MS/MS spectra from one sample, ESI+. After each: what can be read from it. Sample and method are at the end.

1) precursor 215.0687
- [97.0050, 999] <CH6O3P+>
- [101.0599, 231] <C5H9O2+>
- [119.0706, 366] <C5H11O3+>
- [137.0814, 89]
- [165.0318, 69] <C5H10O4P+>
- [215.0690, 134] <precursor>
Call: Tentative composition C6H16O6P+. Observed at 141 s.

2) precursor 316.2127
- [102.0916, 296] <C5H12NO+>
- [123.1173, 87] <C9H15+>
- [128.1076, 14] <C7H14NO+>
- [176.0925, 63] <C7H14NO4+>
- [184.1703, 17] <C11H22NO+>
- [216.1239, 213] <C10H18NO4+>
- [246.1133, 13]
- [316.2130, 999] <precursor>
Call: Tentatively COC(=O)CCC(=O)OCCN1C(C)(C)CC(O)CC1(C)C (C16H29NO5, [M+H]+). Likely class: Fatty Acyls. Observed at 180 s.
Structure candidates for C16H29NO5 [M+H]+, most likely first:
0.62 COC(=O)CCC(=O)OCCN1C(C)(C)CC(O)CC1(C)C
0.07 C=C(CC(=O)OC)OOCCN1C(C)(C)CC(O)CC1(C)C
0.05 COC(=O)CCC(=O)OCCN1C(C)(C)CCC(O)C1(C)C
0.26 something else

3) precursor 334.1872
- [95.0854, 220] <C7H11+>
- [97.0648, 999] <C6H9O+>
- [99.0443, 610] <C5H7O2+>
- [101.0600, 425] <C5H9O2+>
- [109.0651, 246] <C7H9O+>
- [111.0442, 142] <C6H7O2+>
- [111.0805, 164] <C7H11O+>
- [113.0598, 469] <C6H9O2+>
- [115.0755, 469] <C6H11O2+>
- [123.0807, 203] <C8H11O+>
- [125.0605, 119] <C7H9O2+>
- [131.0710, 469] <C6H11O3+>
- [137.0963, 200] <C9H13O+>
- [141.0921, 173] <C8H13O2+>
- [149.0607, 174] <C9H9O2+>
- [169.0860, 487] <C9H13O3+>
- [316.1930, 225]
- [316.2273, 138]
Call: C15H28NO7+; most likely C15H24O7 as [M+NH4]+. No structure assigned. This scan alone may not settle the call. Observed at 126 s.

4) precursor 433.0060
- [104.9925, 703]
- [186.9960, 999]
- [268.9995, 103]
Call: Likely salt cluster ion: C10H15O10Na6+. Observed at 169 s.

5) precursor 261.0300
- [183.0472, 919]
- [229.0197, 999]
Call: Reads as metal adduct ion. This scan alone may not settle the call. Observed at 149 s.

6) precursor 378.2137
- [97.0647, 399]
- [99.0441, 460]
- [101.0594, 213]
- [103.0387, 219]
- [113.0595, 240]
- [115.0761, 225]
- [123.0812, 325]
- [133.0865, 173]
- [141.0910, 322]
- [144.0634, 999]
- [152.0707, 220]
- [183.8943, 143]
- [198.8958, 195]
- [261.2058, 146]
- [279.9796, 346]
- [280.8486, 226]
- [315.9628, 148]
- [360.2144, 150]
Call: Tentative composition C17H32NO8+. This scan alone may not settle the call. Observed at 130 s.

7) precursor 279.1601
- [109.0651, 72] <C7H9O+>
- [109.1015, 67] <C8H13+>
- [111.0447, 76] <C6H7O2+>
- [123.0803, 106] <C8H11O+>
- [123.1172, 72] <C9H15+>
- [137.0964, 102] <C9H13O+>
- [149.0240, 404] <C8H5O3+>
- [191.1059, 92]
- [191.1445, 66] <C13H19O+>
- [219.1023, 88] <C13H15O3+>
- [221.1163, 81]
- [233.1547, 92] <C15H21O2+>
- [243.1384, 112] <C16H19O2+>
- [261.1134, 90]
- [261.1504, 147]
- [261.1845, 83]
- [261.2238, 82]
- [279.1584, 999] <precursor>
Call: C16H23O4+; most likely C16H22O4 as [M+H]+. No structure assigned. Observed at 107 s.
Structure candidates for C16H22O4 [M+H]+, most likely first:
0.14 Dibutyl phthalate, CCCCOC(=O)c1ccccc1C(=O)OCCCC
0.04 Octyl hydrogen phthalate, CCCCCCCCOC(=O)c1ccccc1C(=O)O
0.82 something else

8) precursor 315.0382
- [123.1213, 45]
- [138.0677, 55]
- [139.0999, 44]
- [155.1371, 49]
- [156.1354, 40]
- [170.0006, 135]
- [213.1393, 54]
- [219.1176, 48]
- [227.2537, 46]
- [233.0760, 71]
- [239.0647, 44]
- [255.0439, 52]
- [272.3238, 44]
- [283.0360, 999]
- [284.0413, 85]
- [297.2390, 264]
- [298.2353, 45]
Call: Tentative composition C7H18NaO8P2+. This scan alone may not settle the call. Observed at 165 s.

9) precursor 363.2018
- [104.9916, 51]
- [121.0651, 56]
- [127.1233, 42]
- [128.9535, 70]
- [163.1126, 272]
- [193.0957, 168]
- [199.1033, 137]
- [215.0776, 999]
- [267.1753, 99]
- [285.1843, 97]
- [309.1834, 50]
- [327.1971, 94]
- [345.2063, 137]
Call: Small ions: 163.1126 C11H15O+, 121.0651 C8H9O+. Observed at 162 s.

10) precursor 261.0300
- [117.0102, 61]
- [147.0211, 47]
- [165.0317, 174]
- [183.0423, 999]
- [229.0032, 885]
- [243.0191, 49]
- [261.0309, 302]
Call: Reads as metal adduct ion. Observed at 149 s.

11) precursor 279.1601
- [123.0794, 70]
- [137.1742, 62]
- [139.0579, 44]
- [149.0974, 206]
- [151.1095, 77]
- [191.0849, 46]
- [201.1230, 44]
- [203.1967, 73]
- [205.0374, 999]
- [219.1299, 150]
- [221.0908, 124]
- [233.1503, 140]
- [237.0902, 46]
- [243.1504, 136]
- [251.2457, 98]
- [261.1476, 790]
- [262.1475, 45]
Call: Composition C16H23O4+; not identified further. This scan alone may not settle the call. Observed at 109 s.

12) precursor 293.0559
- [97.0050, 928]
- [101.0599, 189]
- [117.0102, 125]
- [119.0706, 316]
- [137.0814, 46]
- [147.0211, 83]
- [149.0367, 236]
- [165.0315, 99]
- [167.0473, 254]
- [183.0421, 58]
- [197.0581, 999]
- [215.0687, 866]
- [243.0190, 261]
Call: Small ions: 119.0706 C5H11O3+, 101.0599 C5H9O2+. Ranked ion formulas (unconfirmed): C7H19O8P2+ (99% of fragment height). Observed at 138 s.

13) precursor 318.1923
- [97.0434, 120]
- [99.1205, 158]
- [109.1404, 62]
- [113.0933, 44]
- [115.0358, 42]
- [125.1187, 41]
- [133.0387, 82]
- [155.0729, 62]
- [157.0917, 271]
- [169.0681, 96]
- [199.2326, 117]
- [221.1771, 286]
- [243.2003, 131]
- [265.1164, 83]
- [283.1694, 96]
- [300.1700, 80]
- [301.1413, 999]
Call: Composition C15H28NO6+; not identified further. This scan alone may not settle the call. Much of the strong signal is not assigned to this ion. Observed at 130 s.

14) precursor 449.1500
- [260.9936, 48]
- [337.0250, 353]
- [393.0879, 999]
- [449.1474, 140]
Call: Neutral losses: C4H8 to 393.0879. Ranked ion formulas (unconfirmed): C20H25N4O6S+ (91% of fragment height). Top candidate: [M+H]+ of C20H24N4O6S. Under C20H25N4O6S+: fragments: 393.0879 C16H17N4O6S+, 337.0250 C12H9N4O6S+, 260.9936 C6H5N4O6S+. Observed at 170 s.

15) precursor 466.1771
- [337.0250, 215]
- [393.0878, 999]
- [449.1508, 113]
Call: Neutral losses: NH3 to 449.1508. Ranked ion formulas (unconfirmed): C28H24N3O4+ (90% of fragment height). Under C28H24N3O4+: main product ions: 449.1508 C28H21N2O4+, 393.0878 C24H13N2O4+. Observed at 181 s.

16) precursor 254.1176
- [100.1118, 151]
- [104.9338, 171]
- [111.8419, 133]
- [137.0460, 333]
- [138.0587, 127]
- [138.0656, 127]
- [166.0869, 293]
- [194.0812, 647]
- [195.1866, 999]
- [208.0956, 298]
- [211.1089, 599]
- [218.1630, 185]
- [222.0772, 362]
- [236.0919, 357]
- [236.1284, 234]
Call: Small ions: 166.0869 C9H12NO2+, 100.1118 C6H14N+. Observed at 132 s.

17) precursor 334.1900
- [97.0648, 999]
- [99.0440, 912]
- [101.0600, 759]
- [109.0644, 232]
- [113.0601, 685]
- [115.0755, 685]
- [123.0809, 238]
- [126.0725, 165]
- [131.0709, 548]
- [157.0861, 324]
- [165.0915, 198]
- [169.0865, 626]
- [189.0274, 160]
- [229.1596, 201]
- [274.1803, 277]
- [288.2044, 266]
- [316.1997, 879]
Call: Small ions: 157.0861 C8H13O3+, 131.0709 C6H11O3+, 123.0809 C8H11O+, 115.0755 C6H11O2+, 113.0601 C6H9O2+, 101.0600 C5H9O2+, 99.0440 C5H7O2+, 97.0648 C6H9O+. Observed at 188 s.

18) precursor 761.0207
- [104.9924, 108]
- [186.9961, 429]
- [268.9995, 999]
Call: Likely salt cluster ion: C18H27O18Na10+. Observed at 165 s.

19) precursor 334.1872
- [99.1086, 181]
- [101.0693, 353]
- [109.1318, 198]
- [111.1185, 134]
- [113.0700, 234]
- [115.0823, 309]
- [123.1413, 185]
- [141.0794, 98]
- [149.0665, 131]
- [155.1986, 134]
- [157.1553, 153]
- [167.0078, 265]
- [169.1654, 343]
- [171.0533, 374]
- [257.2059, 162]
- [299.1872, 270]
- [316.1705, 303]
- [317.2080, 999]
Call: Tentative composition C15H28NO7+. This scan alone may not settle the call. Much of the strong signal is not assigned to this ion. Observed at 127 s.

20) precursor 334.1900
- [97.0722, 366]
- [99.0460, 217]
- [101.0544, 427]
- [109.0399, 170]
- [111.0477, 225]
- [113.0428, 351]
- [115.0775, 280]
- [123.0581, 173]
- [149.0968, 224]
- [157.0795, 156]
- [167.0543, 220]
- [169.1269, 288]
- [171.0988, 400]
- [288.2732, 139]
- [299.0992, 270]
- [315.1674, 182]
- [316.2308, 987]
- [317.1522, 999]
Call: Small ions: 149.0968 C10H13O+, 109.0399 C5H5N2O+. Observed at 189 s.

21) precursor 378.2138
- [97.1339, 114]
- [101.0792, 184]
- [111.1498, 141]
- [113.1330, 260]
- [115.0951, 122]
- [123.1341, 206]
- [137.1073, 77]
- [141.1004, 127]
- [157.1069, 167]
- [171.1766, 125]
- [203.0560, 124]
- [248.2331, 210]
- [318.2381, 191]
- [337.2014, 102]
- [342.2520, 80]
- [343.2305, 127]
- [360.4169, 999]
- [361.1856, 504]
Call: Tentative composition C17H32NO8+. This scan alone may not settle the call. Observed at 116 s.

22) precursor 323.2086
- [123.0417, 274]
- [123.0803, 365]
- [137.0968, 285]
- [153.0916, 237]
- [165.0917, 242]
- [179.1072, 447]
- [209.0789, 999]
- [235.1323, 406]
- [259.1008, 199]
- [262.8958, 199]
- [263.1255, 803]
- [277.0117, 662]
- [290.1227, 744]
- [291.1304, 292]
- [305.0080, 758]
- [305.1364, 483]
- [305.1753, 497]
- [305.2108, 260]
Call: Small ions: 137.0968 C9H13O+. Observed at 186 s.

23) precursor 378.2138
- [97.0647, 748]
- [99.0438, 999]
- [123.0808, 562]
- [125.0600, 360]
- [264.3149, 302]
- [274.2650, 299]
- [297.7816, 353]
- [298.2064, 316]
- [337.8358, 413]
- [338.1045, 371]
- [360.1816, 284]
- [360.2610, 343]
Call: Tentative composition C17H32NO8+. This scan alone may not settle the call. Observed at 115 s.

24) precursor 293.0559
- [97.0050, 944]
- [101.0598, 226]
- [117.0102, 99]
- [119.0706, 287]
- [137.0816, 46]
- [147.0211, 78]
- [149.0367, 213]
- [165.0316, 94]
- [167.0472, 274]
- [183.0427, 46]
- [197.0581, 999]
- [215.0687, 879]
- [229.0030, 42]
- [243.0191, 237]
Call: Small ions: 119.0706 C5H11O3+, 101.0598 C5H9O2+. Ranked ion formulas (unconfirmed): C7H19O8P2+ (93% of fragment height). Observed at 147 s.

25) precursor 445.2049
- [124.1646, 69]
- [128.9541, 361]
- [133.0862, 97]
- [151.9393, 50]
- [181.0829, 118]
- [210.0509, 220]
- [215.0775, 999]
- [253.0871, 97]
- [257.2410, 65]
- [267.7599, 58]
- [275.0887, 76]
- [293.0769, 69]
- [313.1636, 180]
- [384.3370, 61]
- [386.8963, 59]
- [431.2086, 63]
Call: Neutral losses: C5H8O4 to 313.1636. Small ions: 133.0862 C6H13O3+. Observed at 156 s.

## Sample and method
Acquired on: LTQ Velos ETD
Run type: pooled QC
Method: LC-MS/MS lipidomics, positive mode
Project: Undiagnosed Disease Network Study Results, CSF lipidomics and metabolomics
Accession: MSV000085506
